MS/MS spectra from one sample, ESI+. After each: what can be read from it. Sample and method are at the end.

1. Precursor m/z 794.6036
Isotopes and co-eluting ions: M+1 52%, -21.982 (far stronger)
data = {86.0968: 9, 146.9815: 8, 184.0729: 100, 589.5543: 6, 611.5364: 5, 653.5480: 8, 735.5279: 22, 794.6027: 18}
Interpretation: C46H85NO7P+; most likely C46H84NO7P as [M+H]+. No structure assigned. Class: Glycerophospholipids. A better scan would help confirm this. (p = 0.89). Retention time: 11.6 min. Energy setting: 25.
Assigned peaks: 86.0968 C5H12N+ | 184.0729 C5H15NO4P+ | 589.5543 C39H73O3+ | 653.5480 C36H78O7P+ | 794.6027 C46H85NO7P+ precursor

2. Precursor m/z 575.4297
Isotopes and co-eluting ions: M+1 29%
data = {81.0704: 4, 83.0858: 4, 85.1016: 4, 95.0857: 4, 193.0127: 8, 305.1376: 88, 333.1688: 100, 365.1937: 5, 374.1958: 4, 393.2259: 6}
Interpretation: Composition C35H59O6+; not identified further. Retention time: 11.6 min. Energy setting: 25.

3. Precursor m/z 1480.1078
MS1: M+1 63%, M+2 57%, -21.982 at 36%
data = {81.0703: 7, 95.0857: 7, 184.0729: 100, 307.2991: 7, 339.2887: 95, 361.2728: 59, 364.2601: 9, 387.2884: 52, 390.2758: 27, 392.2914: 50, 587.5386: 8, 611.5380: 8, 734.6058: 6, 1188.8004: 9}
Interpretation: Tentative composition C84H157N2O14P2+. Retention time: 11.6 min. Energy setting: 25.
Assigned peaks: 81.0703 C6H9+ | 95.0857 C7H11+ | 184.0729 C5H15NO4P+ | 307.2991 C21H39O+ | 339.2887 C21H39O3+ | 390.2758 C24H38O4+• | 392.2914 C24H40O4+•

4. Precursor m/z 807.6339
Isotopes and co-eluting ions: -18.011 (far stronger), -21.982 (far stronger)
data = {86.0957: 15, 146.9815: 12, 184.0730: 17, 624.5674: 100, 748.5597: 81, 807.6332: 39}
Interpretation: Composition C45H89N2NaO6P+; not identified further. Retention time: 11.6 min. Energy setting: 25.

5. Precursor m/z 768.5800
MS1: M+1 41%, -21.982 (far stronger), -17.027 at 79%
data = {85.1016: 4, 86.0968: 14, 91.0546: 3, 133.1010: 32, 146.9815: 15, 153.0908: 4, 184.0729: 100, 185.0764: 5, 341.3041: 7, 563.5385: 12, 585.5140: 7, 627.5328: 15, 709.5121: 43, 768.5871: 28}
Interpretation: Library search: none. Formula: undetermined. By mass alone: 133.1010 C10H13+, 86.0968 C5H12N+. Retention time: 11.6 min. Energy setting: 25.

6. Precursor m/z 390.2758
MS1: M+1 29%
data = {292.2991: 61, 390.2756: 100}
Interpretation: Composition C20H41NO4P+; not identified further. Retention time: 11.6 min. Energy setting: 25.

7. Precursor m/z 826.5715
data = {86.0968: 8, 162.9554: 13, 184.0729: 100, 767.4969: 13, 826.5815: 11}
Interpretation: Probably PC 36:1, C44H86NO8P, as [M+K]+. Another ion of the same compound would help confirm this. (p = 0.87) The spectrum may be mixed. Retention time: 11.6 min. Energy setting: 25.
Assigned peaks: 86.0968 C5H12N+ | 162.9554 C2H5KO4P+ | 826.5815 C44H86KNO8P+ precursor

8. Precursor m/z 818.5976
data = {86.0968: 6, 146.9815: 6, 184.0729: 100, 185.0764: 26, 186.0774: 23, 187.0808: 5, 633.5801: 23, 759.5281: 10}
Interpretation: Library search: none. Formula: undetermined. By mass alone: 86.0968 C5H12N+. The spectrum may be mixed. Retention time: 11.6 min. Energy setting: 25.

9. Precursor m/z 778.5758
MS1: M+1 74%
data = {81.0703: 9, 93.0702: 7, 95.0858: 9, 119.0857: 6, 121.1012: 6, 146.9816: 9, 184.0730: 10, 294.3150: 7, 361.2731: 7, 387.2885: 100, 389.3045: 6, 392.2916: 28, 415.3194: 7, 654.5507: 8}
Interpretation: Composition C45H81NO7P+; not identified further. Retention time: 11.7 min. Energy setting: 25.

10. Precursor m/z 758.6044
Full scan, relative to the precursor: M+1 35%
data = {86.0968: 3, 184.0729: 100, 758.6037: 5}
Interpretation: C43H85NO7P+; most likely C43H84NO7P as [M+H]+. No structure assigned. Class: Glycerophospholipids. (p = 0.87). Retention time: 11.7 min. Energy setting: 25.
Assigned peaks: 184.0729 C5H15NO4P+ | 758.6037 C43H85NO7P+ precursor

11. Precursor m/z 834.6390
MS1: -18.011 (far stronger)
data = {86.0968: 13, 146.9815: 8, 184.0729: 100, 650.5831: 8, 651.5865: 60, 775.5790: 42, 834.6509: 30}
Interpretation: C49H89NO7P+; most likely C49H88NO7P as [M+H]+. No structure assigned. A better scan would help confirm this. (p = 0.80). Retention time: 11.7 min. Energy setting: 25.
Assigned peaks: 86.0968 C5H12N+ | 184.0729 C5H15NO4P+

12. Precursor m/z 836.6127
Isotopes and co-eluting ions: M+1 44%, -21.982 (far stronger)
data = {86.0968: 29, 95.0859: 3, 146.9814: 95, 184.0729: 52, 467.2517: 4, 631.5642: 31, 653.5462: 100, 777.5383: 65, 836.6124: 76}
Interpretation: Composition C46H88NNaO8P+; not identified further. Class: Glycerophospholipids. Another ion of the same compound would help confirm this. (p = 0.95). Retention time: 11.8 min. Energy setting: 25.
Assigned peaks: 86.0968 C5H12N+ | 146.9814 C2H5NaO4P+ | 631.5642 C39H76NaO4+ | 836.6124 C46H88NNaO8P+ precursor

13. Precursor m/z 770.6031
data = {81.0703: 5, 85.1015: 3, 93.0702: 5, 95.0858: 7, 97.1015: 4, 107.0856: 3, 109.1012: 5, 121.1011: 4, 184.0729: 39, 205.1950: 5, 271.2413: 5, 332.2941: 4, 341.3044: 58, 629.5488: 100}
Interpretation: Tentative composition C44H85NO7P+. The spectrum may be mixed. Retention time: 11.8 min. Energy setting: 25.

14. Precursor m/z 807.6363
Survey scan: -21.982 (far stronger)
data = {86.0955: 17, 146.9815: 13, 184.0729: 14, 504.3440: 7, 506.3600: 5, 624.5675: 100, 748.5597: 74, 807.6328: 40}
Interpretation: Composition C45H89N2NaO6P+; not identified further. Retention time: 11.8 min. Energy setting: 25.

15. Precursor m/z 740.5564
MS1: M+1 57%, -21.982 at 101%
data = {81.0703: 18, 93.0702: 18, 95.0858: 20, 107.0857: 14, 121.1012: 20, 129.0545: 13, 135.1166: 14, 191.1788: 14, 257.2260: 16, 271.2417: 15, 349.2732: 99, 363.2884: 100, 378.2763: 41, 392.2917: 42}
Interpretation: Composition C42H79NO7P+; not identified further. Class: Glycerophospholipids. (p = 0.99). Retention time: 11.8 min. Energy setting: 25.
Assigned peaks: 81.0703 C6H9+ | 93.0702 C7H9+ | 95.0858 C7H11+ | 107.0857 C8H11+ | 121.1012 C9H13+ | 129.0545 C6H9O3+ | 135.1166 C10H15+ | 191.1788 C14H23+ | 257.2260 C19H29+ | 271.2417 C20H31+ | 349.2732 C22H37O3+ | 378.2763 C19H41NO4P+ | 392.2917 C20H43NO4P+

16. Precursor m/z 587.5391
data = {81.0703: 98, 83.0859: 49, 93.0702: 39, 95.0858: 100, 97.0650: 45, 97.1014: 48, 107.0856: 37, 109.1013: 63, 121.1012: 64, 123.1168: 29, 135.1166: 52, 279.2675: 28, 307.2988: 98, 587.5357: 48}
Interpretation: Tentative composition C39H71O3+. (p = 0.53). Retention time: 11.8 min. Energy setting: 25.
Assigned peaks: 81.0703 C6H9+ | 83.0859 C6H11+ | 93.0702 C7H9+ | 95.0858 C7H11+ | 97.0650 C6H9O+ | 97.1014 C7H13+ | 107.0856 C8H11+ | 109.1013 C8H13+ | 121.1012 C9H13+ | 123.1168 C9H15+ | 135.1166 C10H15+ | 307.2988 C21H39O+ | 587.5357 C39H71O3+ precursor

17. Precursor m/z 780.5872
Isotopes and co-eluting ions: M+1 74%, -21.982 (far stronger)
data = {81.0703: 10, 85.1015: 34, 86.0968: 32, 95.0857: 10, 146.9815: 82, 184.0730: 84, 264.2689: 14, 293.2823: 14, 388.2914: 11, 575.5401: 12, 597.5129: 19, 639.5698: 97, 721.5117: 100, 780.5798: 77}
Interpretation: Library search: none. Formula: undetermined. Neutral losses: C2H8NO4P to 639.5698. By mass alone: 95.0857 C7H11+, 86.0968 C5H12N+, 85.1015 C6H13+, 81.0703 C6H9+. Retention time: 11.8 min. Energy setting: 25.

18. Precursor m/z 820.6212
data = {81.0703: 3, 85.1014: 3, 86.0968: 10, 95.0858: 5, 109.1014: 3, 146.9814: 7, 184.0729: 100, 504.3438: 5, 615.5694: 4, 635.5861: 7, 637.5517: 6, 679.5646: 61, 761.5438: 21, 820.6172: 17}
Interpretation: C48H87NO7P+; most likely C48H86NO7P as [M+H]+. No structure assigned. Class: Glycerophospholipids. (p = 0.76) The spectrum may be mixed. Retention time: 11.8 min. Energy setting: 25.
Assigned peaks: 86.0968 C5H12N+ | 95.0858 C7H11+ | 184.0729 C5H15NO4P+ | 504.3438 C26H51NO6P+ | 637.5517 C36H78O6P+ | 820.6172 C48H87NO7P+ precursor

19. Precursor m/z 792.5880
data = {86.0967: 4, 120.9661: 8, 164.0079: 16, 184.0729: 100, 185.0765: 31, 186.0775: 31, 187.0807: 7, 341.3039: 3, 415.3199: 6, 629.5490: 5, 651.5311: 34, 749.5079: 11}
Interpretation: Tentative composition C44H84NNaO7P+. Another ion of the same compound would help confirm this. (p = 0.71) The spectrum may be mixed. Retention time: 11.8 min. Energy setting: 25.
Assigned peaks: 86.0967 C5H12N+ | 164.0079 C2H8NNaO4P+

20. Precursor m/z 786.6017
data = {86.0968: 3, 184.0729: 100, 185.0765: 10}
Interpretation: Tentative composition C44H85NO8P+. A better scan would help confirm this. (p = 0.82) The spectrum may be mixed. Retention time: 11.8 min. Energy setting: 25.
Assigned peaks: 184.0729 C5H15NO4P+

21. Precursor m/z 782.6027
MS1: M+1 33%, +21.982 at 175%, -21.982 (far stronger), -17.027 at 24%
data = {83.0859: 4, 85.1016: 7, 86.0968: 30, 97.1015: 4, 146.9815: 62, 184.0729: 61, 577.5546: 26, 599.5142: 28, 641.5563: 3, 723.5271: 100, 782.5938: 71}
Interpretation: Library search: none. Formula: undetermined. By mass alone: 86.0968 C5H12N+, 85.1016 C6H13+. Retention time: 11.8 min. Energy setting: 25.

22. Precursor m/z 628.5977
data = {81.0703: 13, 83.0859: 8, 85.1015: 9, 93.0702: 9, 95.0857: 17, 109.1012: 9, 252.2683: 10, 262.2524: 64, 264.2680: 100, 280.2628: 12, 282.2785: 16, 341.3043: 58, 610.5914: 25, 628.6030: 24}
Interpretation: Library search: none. Formula: undetermined. By mass alone: 109.1012 C8H13+, 95.0857 C7H11+, 93.0702 C7H9+, 85.1015 C6H13+, 83.0859 C6H11+, 81.0703 C6H9+. Retention time: 11.8 min. Energy setting: 25.

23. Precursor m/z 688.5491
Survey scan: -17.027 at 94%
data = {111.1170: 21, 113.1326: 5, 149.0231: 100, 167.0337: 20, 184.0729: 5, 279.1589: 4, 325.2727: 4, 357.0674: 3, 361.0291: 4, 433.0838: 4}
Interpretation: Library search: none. Formula: undetermined. By mass alone: 149.0231 C8H5O3+, 111.1170 C8H15+. Often a marker: 149.0231 (phthalate); isomers are possible. Retention time: 11.8 min. Energy setting: 25.

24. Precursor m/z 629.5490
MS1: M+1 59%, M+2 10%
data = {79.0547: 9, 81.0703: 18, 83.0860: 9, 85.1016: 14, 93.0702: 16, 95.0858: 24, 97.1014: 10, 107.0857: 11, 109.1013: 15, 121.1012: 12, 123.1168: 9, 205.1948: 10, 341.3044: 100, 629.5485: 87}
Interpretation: Tentative composition C41H73O4+. (p = 0.74). Retention time: 11.8 min. Energy setting: 25.
Assigned peaks: 79.0547 C6H7+ | 81.0703 C6H9+ | 83.0860 C6H11+ | 85.1016 C6H13+ | 93.0702 C7H9+ | 95.0858 C7H11+ | 97.1014 C7H13+ | 107.0857 C8H11+ | 109.1013 C8H13+ | 121.1012 C9H13+ | 123.1168 C9H15+ | 205.1948 C15H25+ | 341.3044 C21H41O3+ | 629.5485 C41H73O4+ precursor

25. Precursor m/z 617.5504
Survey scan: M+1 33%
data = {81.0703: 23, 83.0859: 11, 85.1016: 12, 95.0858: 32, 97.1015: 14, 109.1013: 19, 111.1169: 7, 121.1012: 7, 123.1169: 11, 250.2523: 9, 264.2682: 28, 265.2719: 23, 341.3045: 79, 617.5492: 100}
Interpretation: Tentative composition C40H73O4+. Retention time: 11.9 min. Energy setting: 25.
Assigned peaks: 81.0703 C6H9+ | 83.0859 C6H11+ | 85.1016 C6H13+ | 95.0858 C7H11+ | 97.1015 C7H13+ | 109.1013 C8H13+ | 111.1169 C8H15+ | 121.1012 C9H13+ | 123.1169 C9H15+ | 341.3045 C21H41O3+ | 617.5492 C40H73O4+ precursor

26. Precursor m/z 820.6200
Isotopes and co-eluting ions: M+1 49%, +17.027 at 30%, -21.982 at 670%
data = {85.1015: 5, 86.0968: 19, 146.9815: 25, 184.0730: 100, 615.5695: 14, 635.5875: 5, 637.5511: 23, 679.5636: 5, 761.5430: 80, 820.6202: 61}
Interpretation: Composition C48H87NO7P+; not identified further. A better scan would help confirm this. Retention time: 11.9 min. Energy setting: 25.

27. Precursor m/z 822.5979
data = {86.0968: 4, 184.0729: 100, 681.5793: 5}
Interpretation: C47H85NO8P+; most likely C47H84NO8P as [M+H]+. No structure assigned. Class: Glycerophospholipids. (p = 0.90) The spectrum may be mixed. Retention time: 11.9 min. Energy setting: 25.
Assigned peaks: 184.0729 C5H15NO4P+

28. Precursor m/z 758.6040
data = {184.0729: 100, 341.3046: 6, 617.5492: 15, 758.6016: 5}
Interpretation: C43H85NO7P+; most likely C43H84NO7P as [M+H]+. No structure assigned. Class: Glycerophospholipids. (p = 0.85) The spectrum may be mixed. Retention time: 11.9 min. Energy setting: 25.
Assigned peaks: 184.0729 C5H15NO4P+ | 341.3046 C21H41O3+ | 617.5492 C40H73O4+ | 758.6016 C43H85NO7P+ precursor

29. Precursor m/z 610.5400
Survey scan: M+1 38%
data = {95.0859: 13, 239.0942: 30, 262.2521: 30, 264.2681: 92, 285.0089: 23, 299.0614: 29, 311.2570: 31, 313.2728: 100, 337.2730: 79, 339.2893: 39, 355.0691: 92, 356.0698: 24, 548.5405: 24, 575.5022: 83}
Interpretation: Composition C37H72NO5+; not identified further. Retention time: 11.9 min. Energy setting: 25.

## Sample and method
Species: Homo sapiens
MS platform: ABI Sciex 6600 TripleTOF
Strain: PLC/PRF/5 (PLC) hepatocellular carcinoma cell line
Genotype: wild type
Material: Cultured cells
Sample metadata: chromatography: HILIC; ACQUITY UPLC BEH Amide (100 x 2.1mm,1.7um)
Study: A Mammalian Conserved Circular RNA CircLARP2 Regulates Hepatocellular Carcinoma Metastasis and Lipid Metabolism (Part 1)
